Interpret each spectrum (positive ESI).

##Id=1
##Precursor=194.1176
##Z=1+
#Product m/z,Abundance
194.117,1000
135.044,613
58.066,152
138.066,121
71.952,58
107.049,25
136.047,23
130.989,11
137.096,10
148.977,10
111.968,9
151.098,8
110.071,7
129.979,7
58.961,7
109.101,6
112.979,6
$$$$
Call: [M]+ of C11H16NO2; best candidate, uncertain: (4-carboxyphenyl)methyl-trimethylazanium, C[N+](C)(C)Cc1ccc(C(=O)O)cc1. tR 4.9 min.
Fragment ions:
  58.066: C3H8N+
  135.044: C8H7O2+ (C3H9N lost)
  194.117: C11H16NO2+ precursor
Ranked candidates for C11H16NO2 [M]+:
  (4-carboxyphenyl)methyl-trimethylazanium, C[N+](C)(C)Cc1ccc(C(=O)O)cc1, p=0.56
  (3-carboxyphenyl)methyl-trimethylazanium, C[N+](C)(C)Cc1cccc(C(=O)O)c1, p=0.06
  other, p=0.38

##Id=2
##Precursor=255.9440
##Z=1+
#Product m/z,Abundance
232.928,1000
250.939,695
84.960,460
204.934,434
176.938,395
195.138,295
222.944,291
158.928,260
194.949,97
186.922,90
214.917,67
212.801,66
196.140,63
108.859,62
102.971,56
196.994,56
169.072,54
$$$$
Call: Reads as inorganic or metal-containing ion. tR 5.0 min.

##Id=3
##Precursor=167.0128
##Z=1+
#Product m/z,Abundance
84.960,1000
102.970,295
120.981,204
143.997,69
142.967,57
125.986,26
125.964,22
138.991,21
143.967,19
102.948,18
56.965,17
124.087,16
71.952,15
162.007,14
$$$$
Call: Reads as inorganic or metal-containing ion. tR 5.3 min.

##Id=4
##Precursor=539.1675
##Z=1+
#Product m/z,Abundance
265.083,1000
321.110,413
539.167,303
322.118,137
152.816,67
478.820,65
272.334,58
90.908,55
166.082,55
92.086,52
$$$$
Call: Formula candidates: C30H28NaO8+, score 0.34. tR 5.3 min.

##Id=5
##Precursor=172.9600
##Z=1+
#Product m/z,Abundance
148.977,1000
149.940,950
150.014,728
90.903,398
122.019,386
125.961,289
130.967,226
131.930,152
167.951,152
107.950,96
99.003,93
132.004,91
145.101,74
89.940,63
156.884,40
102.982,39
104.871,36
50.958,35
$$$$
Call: Reads as inorganic or metal-containing ion. tR 5.0 min.

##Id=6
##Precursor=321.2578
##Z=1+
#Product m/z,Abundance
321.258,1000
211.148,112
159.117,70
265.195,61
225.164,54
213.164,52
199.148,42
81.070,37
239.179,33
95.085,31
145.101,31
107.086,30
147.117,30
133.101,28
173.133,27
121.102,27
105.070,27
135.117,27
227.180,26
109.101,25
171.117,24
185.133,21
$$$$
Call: Ion formula probably C24H33+. Possibly formed in the source. tR 5.1 min.
Fragment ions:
  81.070: C6H9+
  95.085: C7H11+
  105.070: C8H9+
  107.086: C8H11+
  109.101: C8H13+
  121.102: C9H13+
  133.101: C10H13+
  135.117: C10H15+
  145.101: C11H13+
  147.117: C11H15+
  159.117: C12H15+
  171.117: C13H15+
  173.133: C13H17+
  185.133: C14H17+
  199.148: C15H19+
  211.148: C16H19+
  213.164: C16H21+
  225.164: C17H21+ (C7H12 lost)
  227.180: C17H23+ (C7H10 lost)
  239.179: C18H23+ (C6H10 lost)
  265.195: C20H25+ (C4H8 lost)
  321.258: C24H33+ precursor

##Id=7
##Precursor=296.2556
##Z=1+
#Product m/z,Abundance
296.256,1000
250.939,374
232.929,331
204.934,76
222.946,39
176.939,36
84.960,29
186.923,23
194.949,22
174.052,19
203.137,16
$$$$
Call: Reads as inorganic or metal-containing ion. tR 5.0 min.

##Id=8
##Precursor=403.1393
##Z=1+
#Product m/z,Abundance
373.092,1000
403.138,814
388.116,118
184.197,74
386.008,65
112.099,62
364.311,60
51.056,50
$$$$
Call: [M+H]+ of C21H22O8; a weak lead is Nobiletin, COc1ccc(-c2cc(=O)c3c(OC)c(OC)c(OC)c(OC)c3o2)cc1OC or something close to it. Class: Flavonoids. tR 5.0 min.
Fragment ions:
  373.092: C19H17O8+ (C2H6 lost)
  388.116: C20H20O8+•
  403.138: C21H23O8+ precursor
Ranked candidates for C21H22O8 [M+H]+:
  COc1ccc(OC)c(-c2cc(=O)c3c(OC)c(OC)c(OC)c(OC)c3o2)c1, p=0.27
  Nobiletin, COc1ccc(-c2cc(=O)c3c(OC)c(OC)c(OC)c(OC)c3o2)cc1OC, p=0.03
  other, p=0.70

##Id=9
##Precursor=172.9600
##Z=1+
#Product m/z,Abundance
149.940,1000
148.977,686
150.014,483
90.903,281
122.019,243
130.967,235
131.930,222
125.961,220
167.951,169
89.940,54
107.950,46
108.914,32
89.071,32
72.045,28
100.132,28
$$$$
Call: Reads as inorganic or metal-containing ion. tR 5.5 min.

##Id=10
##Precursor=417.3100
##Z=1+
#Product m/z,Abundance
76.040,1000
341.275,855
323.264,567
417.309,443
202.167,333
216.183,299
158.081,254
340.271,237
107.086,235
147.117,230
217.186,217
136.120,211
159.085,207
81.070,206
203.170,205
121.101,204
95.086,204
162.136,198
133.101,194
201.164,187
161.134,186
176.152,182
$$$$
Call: Unknown. tR 5.1 min.

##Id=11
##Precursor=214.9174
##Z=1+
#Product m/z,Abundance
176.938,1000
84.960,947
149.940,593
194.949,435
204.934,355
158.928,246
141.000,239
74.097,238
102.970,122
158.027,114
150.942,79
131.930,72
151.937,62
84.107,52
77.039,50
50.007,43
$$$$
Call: Reads as inorganic or metal-containing ion. tR 5.5 min.

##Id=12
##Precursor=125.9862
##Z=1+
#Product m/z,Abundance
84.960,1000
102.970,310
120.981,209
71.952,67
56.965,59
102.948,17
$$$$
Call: Probably not a sample metabolite as such: calcium adduct ion, CaC3H4NO2+. tR 5.3 min.

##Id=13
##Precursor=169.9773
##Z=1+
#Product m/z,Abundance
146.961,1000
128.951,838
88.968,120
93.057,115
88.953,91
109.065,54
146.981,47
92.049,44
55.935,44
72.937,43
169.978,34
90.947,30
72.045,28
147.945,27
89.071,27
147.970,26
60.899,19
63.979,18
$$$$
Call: Reads as inorganic or metal-containing ion. tR 5.5 min.

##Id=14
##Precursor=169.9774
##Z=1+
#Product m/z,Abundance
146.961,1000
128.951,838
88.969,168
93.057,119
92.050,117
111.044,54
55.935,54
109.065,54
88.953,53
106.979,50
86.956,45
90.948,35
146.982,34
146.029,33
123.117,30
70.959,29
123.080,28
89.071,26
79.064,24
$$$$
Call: Reads as inorganic or metal-containing ion. tR 4.9 min.

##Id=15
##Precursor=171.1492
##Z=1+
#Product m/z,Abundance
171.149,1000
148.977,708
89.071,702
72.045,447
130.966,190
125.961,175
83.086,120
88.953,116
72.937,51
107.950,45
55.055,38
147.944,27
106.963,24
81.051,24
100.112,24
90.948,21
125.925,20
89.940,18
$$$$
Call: Ion formula probably C9H19N2O+. tR 5.1 min.
Fragment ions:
  55.055: C4H7+
  72.045: C3H6NO+ (C6H13N lost)
  83.086: C6H11+ (C3H8N2O lost)
  89.071: C3H9N2O+ (C6H10 lost)
  171.149: C9H19N2O+ precursor

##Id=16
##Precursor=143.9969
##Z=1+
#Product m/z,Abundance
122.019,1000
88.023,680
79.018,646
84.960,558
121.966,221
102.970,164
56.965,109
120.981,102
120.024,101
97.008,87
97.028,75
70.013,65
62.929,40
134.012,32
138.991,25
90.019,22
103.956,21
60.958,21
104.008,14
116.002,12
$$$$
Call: No confident match or formula. tR 5.0 min.

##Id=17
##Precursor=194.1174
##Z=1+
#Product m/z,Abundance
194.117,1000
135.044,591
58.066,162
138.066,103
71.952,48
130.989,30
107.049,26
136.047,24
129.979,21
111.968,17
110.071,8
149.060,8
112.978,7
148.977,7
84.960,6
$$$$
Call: Ion C11H16NO2+, likely [M]+ of C11H16NO2; structure open. A better scan would help confirm this. tR 5.4 min.
Fragment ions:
  58.066: C3H8N+
  107.049: C7H7O+ (C4H9NO lost)
  135.044: C8H7O2+ (C3H9N lost)
  194.117: C11H16NO2+ precursor
Ranked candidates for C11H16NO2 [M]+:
  (4-carboxyphenyl)methyl-trimethylazanium, C[N+](C)(C)Cc1ccc(C(=O)O)cc1, p=0.43
  (3-carboxyphenyl)methyl-trimethylazanium, C[N+](C)(C)Cc1cccc(C(=O)O)c1, p=0.03
  other, p=0.54

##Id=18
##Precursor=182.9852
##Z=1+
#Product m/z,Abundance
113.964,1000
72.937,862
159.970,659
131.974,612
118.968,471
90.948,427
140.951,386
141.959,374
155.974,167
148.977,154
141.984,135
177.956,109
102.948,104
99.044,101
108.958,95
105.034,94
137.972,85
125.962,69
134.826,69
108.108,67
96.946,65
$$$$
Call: Reads as inorganic or metal-containing ion. tR 5.1 min.

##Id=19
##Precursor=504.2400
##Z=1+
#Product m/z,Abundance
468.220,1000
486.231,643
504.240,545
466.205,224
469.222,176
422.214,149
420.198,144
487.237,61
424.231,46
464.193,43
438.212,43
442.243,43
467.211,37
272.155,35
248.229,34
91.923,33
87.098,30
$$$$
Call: Neutral losses: H2O to 486.231, 2 H2O to 468.220. tR 5.1 min.

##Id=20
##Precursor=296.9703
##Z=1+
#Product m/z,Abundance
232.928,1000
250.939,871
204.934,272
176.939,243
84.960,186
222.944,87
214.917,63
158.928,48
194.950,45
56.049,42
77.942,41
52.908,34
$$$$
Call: Reads as inorganic or metal-containing ion. tR 5.2 min.

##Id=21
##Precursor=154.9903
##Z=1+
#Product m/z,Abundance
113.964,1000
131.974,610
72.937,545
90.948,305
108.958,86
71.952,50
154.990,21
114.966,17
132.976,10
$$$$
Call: Reads as inorganic or metal-containing ion. tR 5.2 min.

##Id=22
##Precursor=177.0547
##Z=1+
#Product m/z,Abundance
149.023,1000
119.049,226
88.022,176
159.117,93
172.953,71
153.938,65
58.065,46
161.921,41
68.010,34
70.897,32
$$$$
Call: Composition C10H9O3+; not identified further. A better scan would help confirm this. tR 5.0 min.
Fragment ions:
  119.049: C8H7O+ (C2H2O2 lost)
  149.023: C8H5O3+ (C2H4 lost)
Ranked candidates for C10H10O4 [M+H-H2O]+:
  Monoethyl phthalate, CCOC(=O)c1ccccc1C(=O)O, p=0.26
  other, p=0.74

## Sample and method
Mass spectrometer: Q Exactive
Run details: material: glycodeoxycholic acid; method: C18 reverse phase, positive ESI, Q Exactive; run type: standard
Title: ONR Primary Bile acids
Keywords: GNPS, Metabolomics, Bile acids
